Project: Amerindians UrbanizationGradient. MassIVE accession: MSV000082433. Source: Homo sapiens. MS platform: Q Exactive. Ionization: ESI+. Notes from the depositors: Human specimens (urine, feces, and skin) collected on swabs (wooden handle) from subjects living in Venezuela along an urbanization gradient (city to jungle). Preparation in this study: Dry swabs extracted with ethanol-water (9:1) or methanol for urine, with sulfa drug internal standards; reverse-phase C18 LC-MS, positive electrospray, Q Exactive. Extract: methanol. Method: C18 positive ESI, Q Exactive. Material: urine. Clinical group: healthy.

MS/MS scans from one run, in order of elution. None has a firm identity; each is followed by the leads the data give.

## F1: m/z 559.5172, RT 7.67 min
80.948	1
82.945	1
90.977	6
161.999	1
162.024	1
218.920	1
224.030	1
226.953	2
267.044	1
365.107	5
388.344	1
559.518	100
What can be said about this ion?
Tentative composition C34H68N2NaO2+. This ion alone may not settle the call.

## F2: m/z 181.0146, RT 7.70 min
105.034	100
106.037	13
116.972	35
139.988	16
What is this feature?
Likely inorganic or metal-containing ion. (p = 0.80)

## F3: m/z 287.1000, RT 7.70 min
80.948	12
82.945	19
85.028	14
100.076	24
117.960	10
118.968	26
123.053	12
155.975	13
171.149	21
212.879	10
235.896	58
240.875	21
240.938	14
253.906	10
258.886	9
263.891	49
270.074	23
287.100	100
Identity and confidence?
Composition C13H16N2NaO4+; not identified further. A better scan would help confirm this. Much of the strong signal is not assigned to this ion.
